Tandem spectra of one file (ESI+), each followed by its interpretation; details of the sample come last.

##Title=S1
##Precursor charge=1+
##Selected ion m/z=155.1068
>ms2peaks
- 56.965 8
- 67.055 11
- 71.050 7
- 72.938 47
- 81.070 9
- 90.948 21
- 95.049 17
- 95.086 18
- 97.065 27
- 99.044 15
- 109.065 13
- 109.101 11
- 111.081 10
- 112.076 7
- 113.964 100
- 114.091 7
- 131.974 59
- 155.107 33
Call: C9H15O2+; most likely C9H14O2 as [M+H]+. No structure assigned. Some main peaks are unassigned, so the spectrum may be mixed. Retention 60 s.

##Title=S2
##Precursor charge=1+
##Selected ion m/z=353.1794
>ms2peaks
- 70.066 1 C4H8N+
- 72.081 5 C4H10N+
- 86.097 2 C5H12N+
- 110.072 5 C5H8N3+
- 120.081 14 C8H10N+
- 121.084 3
- 136.076 3 C8H10NO+
- 155.042 2 C4H8N2NaO3+
- 183.099 4 C8H16NaO3+
- 193.058 1 C7H10N2NaO3+
- 199.064 2
- 209.103 2 C9H13N4O2+
- 217.075 3
- 219.149 5 C13H19N2O+
- 220.154 2
- 261.033 1
- 307.041 2
- 353.180 100 precursor
Call: Tentatively Asn-Val-Val, CC(C)C(NC(=O)C(NC(=O)C(N)CC(N)=O)C(C)C)C(=O)O or a related isomer (C14H26N4O5, [M+Na]+). Another ion of the same compound would help confirm this. Confidence 0.50. Retention 54 s.

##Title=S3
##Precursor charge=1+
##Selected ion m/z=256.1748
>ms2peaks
- 70.065 4
- 84.960 6
- 89.060 100 C4H9O2+
- 107.070 3
- 133.086 68
- 151.096 5 C6H15O4+
- 176.938 2
- 177.112 11 C8H17O4+
- 187.028 4
- 195.123 4 C8H19O5+
- 204.934 4
- 205.038 6
- 215.037 8
- 215.059 4
- 232.928 9
- 239.149 67 C10H23O6+
- 240.152 4
- 250.938 7
Call: Likely pentaethylene glycol, OCCOCCOCCOCCOCCO (C10H22O6, [M+NH4]+). Class: Organooxygen compounds. Confidence 0.88. Retention 52 s.
Ranked candidates for C10H22O6 [M+NH4]+: 88% pentaethylene glycol, OCCOCCOCCOCCOCCO; 12% other

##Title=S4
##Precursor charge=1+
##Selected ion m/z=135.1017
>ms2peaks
- 55.055 1
- 56.965 4
- 59.050 1
- 73.065 100 C4H9O+
- 74.069 2
- 79.055 2
- 89.060 16 C4H9O2+
- 91.054 4
- 93.070 1
- 95.049 2
- 97.991 1
- 105.070 1
- 107.049 1
- 107.086 5
- 117.091 1
- 135.101 1 precursor
Call: Likely 2-(2-Ethoxyethoxy)ethanol, CCOCCOCCO (C6H14O3, [M+H]+). Confidence 0.80. Retention 58 s.
Ranked candidates for C6H14O3 [M+H]+: 80% 2-(2-Ethoxyethoxy)ethanol, CCOCCOCCO; 20% other

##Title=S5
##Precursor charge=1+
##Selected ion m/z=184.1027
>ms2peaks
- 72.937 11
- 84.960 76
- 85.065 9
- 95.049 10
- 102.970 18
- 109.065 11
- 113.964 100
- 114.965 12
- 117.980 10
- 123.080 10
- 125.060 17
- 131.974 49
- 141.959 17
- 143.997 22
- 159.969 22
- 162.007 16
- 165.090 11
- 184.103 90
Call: Unknown. Retention 51 s.

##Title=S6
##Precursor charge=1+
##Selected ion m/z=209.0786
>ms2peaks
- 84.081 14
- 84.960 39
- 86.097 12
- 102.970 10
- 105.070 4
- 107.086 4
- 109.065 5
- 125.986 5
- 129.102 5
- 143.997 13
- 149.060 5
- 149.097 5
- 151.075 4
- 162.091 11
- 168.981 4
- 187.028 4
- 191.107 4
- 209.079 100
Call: Low-mass fragments fit 107.086 C8H11+. Retention 51 s.

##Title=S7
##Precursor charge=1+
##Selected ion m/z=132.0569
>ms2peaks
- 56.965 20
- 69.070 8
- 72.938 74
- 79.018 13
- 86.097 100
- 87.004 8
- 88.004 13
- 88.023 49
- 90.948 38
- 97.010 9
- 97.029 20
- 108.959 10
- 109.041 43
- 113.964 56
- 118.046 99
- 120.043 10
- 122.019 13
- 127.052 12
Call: Low-mass fragments fit 79.018 C5H3O+, 69.070 C5H9+. Retention 55 s.

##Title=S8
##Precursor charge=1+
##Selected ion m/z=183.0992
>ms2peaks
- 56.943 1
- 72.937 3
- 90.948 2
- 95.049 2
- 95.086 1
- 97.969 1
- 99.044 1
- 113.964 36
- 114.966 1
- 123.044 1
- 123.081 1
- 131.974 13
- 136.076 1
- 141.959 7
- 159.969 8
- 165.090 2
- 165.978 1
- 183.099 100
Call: Tentative composition C6H11N6O+. This scan alone may not settle the call. Retention 53 s.

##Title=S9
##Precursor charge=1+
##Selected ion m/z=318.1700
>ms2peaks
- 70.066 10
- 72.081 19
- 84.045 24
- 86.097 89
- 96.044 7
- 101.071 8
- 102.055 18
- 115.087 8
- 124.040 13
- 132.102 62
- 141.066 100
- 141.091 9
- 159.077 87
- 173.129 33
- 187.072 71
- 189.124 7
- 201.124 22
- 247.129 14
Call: Tentative composition C18H24NO4+. This scan alone may not settle the call. Some main peaks are unassigned, so the spectrum may be mixed. Retention 60 s.

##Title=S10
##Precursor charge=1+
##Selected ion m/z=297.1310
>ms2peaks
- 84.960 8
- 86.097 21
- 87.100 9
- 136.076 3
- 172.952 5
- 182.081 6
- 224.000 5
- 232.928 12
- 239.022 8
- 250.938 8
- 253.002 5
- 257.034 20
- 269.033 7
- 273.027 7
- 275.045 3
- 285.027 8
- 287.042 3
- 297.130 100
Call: Low-mass fragments fit 86.097 C5H12N+. Retention 56 s.

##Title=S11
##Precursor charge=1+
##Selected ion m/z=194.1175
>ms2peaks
- 58.066 11 C3H8N+
- 70.065 6 C4H8N+
- 86.096 4 C5H12N+
- 89.060 8
- 101.060 5 C5H9O2+
- 107.049 4 C7H7O+
- 108.961 4
- 109.959 16
- 118.046 5
- 135.044 41 C8H7O2+
- 138.066 5
- 153.948 4
- 165.055 4
- 170.973 4
- 176.106 6 C11H14NO+
- 176.972 4
- 177.054 4
- 194.118 100 precursor
Call: C11H16NO2+; most likely C11H15NO2 as [M+H]+. No structure assigned. Confidence 0.78. Retention 52 s.

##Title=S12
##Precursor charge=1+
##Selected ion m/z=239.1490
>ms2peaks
- 70.066 2
- 89.060 100 C4H9O2+
- 107.070 3
- 120.081 4
- 121.084 2
- 133.086 41
- 144.081 3
- 151.097 3
- 157.050 3
- 162.092 4
- 166.086 2
- 167.091 5 C6H15O5+
- 177.113 3
- 199.064 4
- 216.916 2
- 217.075 4
- 221.079 2
- 239.149 9 precursor
Call: Likely pentaethylene glycol, OCCOCCOCCOCCOCCO (C10H22O6, [M+H]+). Confidence 0.88. Retention 54 s.
Ranked candidates for C10H22O6 [M+H]+: 88% pentaethylene glycol, OCCOCCOCCOCCOCCO; 12% other

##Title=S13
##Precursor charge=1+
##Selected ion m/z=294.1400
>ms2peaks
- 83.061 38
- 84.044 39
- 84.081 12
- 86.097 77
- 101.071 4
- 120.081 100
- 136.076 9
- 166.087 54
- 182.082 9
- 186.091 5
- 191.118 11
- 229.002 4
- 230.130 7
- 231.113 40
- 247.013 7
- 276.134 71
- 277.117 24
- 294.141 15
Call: Low-mass fragments fit 86.097 C5H12N+, 84.081 C5H10N+, 84.044 C4H6NO+, 83.061 C4H7N2+. Retention 53 s.

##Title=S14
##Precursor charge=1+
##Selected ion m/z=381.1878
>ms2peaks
- 60.045 31 C2H6NO+
- 84.045 20 C4H6NO+
- 85.029 19 C4H5O2+
- 86.097 42 C5H12N+
- 102.055 52 C4H8NO2+
- 120.081 30 C8H10N+
- 132.102 91 C6H14NO2+
- 173.129 53 C8H17N2O2+
- 183.099 16
- 197.128 48 C10H17N2O2+
- 201.123 17 C9H17N2O3+
- 207.113 11 C11H15N2O2+
- 215.140 16 C10H19N2O3+
- 217.076 12
- 219.134 100 C9H19N2O4+
- 243.134 57 C11H19N2O4+
- 261.145 55 C11H21N2O5+
- 297.145 28 C14H21N2O5+
Call: C15H29N2O9+; most likely C15H28N2O9 as [M+H]+. No structure assigned. Confidence 0.87. Retention 59 s.

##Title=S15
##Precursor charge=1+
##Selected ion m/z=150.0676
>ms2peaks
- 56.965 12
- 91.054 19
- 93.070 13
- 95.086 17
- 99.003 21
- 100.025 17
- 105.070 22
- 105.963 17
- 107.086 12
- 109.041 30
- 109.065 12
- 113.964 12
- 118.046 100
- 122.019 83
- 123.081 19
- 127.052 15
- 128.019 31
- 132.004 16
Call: Low-mass fragments fit 109.065 C7H9O+, 105.070 C8H9+, 93.070 C7H9+, 91.054 C7H7+. Retention 58 s.

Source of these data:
Source: Homo sapiens
MS platform: Q Exactive
Study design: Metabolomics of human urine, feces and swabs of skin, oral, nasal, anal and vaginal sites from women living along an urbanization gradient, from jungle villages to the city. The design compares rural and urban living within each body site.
This injection: clinical group: healthy; method: C18 positive ESI, Q Exactive; material: vagina; extract: ethanol-water (9:1)
Title: Amerindians UrbanizationGradient
Repository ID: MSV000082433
